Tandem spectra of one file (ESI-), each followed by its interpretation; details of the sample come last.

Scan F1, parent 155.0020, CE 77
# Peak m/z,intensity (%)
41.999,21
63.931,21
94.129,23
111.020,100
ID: Best ion formula, uncertain: C3H7O5S-. This ion alone may not settle the call. Much of the strong signal is not assigned to this ion. Elutes at 5.6 min.

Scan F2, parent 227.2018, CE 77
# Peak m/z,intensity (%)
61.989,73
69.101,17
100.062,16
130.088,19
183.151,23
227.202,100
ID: The ion is C14H27O2-. The spectrum may be mixed. Elutes at 5.4 min.

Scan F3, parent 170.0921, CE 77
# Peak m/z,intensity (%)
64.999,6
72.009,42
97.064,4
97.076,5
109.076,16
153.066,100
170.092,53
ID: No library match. Formula: undetermined. Mass differences fit NH3 to 153.066. Elutes at 5.5 min.

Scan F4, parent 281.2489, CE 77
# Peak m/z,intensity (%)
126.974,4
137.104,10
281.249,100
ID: Best ion formula, uncertain: C18H33O2-. A better scan would help confirm this. Elutes at 5.7 min.

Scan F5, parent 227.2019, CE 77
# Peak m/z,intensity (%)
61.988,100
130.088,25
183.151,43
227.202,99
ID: The ion is C14H27O2-. The spectrum may be mixed. Elutes at 5.5 min.

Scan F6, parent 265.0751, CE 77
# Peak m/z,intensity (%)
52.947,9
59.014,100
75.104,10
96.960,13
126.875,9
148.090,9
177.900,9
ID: Best ion formula, uncertain: C10H17O6S-. Elutes at 5.4 min.
Peak assignments: 59.014 C2H3O2-; 96.960 HO4S-

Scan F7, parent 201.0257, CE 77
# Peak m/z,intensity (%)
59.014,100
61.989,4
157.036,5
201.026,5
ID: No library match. Candidate ion formulas, none certain: C5H13O4S2- (57% of fragment height). Elutes at 5.5 min.

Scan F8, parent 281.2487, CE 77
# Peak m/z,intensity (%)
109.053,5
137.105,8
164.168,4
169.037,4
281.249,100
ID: The ion is C18H33O2-. Elutes at 5.6 min.

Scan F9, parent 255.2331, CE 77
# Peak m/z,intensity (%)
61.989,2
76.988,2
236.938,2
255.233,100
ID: The ion is C16H31O2-. Elutes at 5.6 min.

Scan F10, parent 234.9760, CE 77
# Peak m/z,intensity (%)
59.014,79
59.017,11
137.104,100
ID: Likely inorganic or metal-containing ion. A better scan would help confirm this. Elutes at 5.6 min.

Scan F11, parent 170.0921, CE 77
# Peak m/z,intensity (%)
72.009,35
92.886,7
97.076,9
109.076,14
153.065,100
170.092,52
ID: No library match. Formula: undetermined. Mass differences fit NH3 to 153.065. Elutes at 5.6 min.

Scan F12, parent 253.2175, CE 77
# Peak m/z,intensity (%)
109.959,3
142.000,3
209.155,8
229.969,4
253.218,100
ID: C16H29O2-; most likely C16H30O2 as [M-H]-. No structure assigned. Elutes at 5.5 min.

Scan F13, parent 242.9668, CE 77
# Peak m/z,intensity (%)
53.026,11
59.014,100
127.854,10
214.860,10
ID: Best ion formula, uncertain: C9H8BrO3-. A better scan would help confirm this. Elutes at 5.5 min.
Peak assignments: 59.014 C2H3O2-
Candidates for C9H9BrO3 [M-H]-, with the chance of each: (3-bromo-4-hydroxyphenyl)methyl acetate, CC(=O)OCc1ccc(O)c(Br)c1: 0.14; not listed: 0.86

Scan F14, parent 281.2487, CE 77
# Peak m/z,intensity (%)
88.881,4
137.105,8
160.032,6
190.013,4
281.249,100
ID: The ion is C18H33O2-. Elutes at 5.4 min.

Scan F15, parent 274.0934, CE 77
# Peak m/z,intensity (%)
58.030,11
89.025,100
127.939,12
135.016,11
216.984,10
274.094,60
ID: C11H16NO7-; most likely C11H17NO7 as [M-H]-. No structure assigned. Elutes at 5.4 min.
Peak assignments: 58.030 C2H4NO-; 89.025 C3H5O3-; 274.094 C11H16NO7- (precursor)
Candidates for C11H17NO7 [M-H]-, with the chance of each: CC(O)=NC1C2OCC(O2)C(O)C1OC(C)C(=O)O: 0.48; CC(=O)NC1C2COC(O2)C(O)C1OC(C)C(=O)O: 0.13; not listed: 0.39

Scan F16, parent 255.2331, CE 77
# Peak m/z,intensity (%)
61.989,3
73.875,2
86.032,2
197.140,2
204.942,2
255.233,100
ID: The ion is C16H31O2-. Elutes at 5.5 min.

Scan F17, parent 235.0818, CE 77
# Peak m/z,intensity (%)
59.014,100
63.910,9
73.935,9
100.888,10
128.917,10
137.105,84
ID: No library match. Formula: undetermined. Mass differences fit H3PO4 to 137.105. The spectrum may be mixed. Elutes at 5.6 min.

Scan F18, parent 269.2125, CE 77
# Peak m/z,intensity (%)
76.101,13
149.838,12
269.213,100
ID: Best ion formula, uncertain: C16H29O3-. A better scan would help confirm this. Elutes at 5.5 min.

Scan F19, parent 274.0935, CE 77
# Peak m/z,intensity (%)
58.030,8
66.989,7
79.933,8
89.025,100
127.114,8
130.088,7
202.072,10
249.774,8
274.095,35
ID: C11H16NO7-; most likely C11H17NO7 as [M-H]-. No structure assigned. Elutes at 5.5 min.
Peak assignments: 58.030 C2H4NO-; 89.025 C3H5O3-; 130.088 C6H12NO2-; 202.072 C8H12NO5- loss of C3H4O2; 274.095 C11H16NO7- (precursor)
Candidates for C11H17NO7 [M-H]-, with the chance of each: CC(O)=NC1C2OCC(O2)C(O)C1OC(C)C(=O)O: 0.40; CC(=O)NC1C2COC(O2)C(O)C1OC(C)C(=O)O: 0.10; not listed: 0.50

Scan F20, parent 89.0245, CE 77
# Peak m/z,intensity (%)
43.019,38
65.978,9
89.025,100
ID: The ion is C3H5O3-. A better scan would help confirm this. Elutes at 5.7 min.
Peak assignments: 43.019 C2H3O- loss of CH2O2; 89.025 C3H5O3- (precursor)

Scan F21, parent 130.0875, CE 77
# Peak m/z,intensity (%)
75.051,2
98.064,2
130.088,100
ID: The ion is C6H12NO2-. A better scan would help confirm this. Elutes at 5.4 min.

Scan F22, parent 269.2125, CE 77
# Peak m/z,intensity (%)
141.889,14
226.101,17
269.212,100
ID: Best ion formula, uncertain: C16H29O3-. A better scan would help confirm this. Elutes at 5.5 min.

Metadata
Acquired on: Thermo Orbitrap Exploris 240
Run type: pooled QC
This injection: material: Bacterial cells
Title: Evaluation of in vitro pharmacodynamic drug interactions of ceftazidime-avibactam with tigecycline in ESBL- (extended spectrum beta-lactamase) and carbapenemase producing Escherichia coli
